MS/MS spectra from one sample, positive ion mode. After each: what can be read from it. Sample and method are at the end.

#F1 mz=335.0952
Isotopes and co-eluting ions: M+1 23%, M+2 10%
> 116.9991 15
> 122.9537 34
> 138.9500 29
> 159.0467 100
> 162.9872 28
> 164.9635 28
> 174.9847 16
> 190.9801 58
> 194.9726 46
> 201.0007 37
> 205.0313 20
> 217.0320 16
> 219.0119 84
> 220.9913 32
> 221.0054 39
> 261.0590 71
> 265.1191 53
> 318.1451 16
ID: Unassigned. It comes off at 21.2 min. CE 24.

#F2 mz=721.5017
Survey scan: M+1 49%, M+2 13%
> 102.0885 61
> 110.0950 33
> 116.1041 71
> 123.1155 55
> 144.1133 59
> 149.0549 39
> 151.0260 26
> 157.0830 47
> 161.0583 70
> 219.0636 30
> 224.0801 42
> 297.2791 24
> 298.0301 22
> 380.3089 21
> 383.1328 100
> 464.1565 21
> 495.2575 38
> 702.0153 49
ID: By mass alone: 123.1155 C9H15+, 110.0950 C7H12N+. It comes off at 21.3 min. CE 55.

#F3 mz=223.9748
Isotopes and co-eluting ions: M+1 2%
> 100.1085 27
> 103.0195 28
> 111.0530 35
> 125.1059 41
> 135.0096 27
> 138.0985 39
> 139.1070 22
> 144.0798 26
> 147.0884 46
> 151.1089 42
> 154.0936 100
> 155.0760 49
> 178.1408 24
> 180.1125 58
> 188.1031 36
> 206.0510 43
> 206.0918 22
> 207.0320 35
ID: Not annotated. It comes off at 21.4 min. CE 15.

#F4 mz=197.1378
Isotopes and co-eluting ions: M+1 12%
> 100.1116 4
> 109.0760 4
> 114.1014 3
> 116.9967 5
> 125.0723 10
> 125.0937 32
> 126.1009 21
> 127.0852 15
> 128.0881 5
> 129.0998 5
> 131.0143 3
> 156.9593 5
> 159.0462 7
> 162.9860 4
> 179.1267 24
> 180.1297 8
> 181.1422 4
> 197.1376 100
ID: Neutral losses: H2O to 179.1267. By mass alone: 127.0852 C6H11N2O+, 114.1014 C5H12N3+, 100.1116 C6H14N+. It comes off at 21.7 min. CE 13.

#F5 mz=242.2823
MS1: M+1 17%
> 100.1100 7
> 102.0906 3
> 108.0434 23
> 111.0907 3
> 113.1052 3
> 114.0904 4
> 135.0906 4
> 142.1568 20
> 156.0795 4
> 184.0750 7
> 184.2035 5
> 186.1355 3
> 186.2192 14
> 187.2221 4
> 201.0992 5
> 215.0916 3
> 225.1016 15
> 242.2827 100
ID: Best ion formula, uncertain: C16H36N+. It comes off at 21.8 min. CE 17.

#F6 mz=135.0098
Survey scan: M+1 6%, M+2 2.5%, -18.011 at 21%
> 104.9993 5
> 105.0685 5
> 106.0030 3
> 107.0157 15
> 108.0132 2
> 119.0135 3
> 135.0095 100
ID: Neutral losses: CO to 107.0157, CH2O to 104.9993. It comes off at 22.4 min. CE 8.

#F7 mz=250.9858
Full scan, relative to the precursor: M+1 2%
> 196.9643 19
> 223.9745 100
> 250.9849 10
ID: Reads as inorganic or metal-containing ion. This scan alone may not settle the call. It comes off at 22.6 min. CE 18.

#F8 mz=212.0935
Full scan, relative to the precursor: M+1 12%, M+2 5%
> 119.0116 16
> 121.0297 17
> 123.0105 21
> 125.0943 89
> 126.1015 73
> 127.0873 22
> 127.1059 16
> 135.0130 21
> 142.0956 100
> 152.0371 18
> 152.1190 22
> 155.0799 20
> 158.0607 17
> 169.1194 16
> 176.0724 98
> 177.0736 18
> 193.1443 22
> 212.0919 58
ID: Neutral losses: 2 H2O to 176.0724, 3 H2O to 158.0607, C3H9NO2 to 121.0297. By mass alone: 126.1015 C6H12N3+. It comes off at 22.7 min. CE 14.5.

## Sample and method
Organism or sample type: Homo sapiens
MS platform: Agilent 6550 QTOF
Sample: method: HILIC positive mode; clinical group: unexplained infertility; material: follicular fluid; fertility status: UI; sample source: Follicular fluid
Dataset: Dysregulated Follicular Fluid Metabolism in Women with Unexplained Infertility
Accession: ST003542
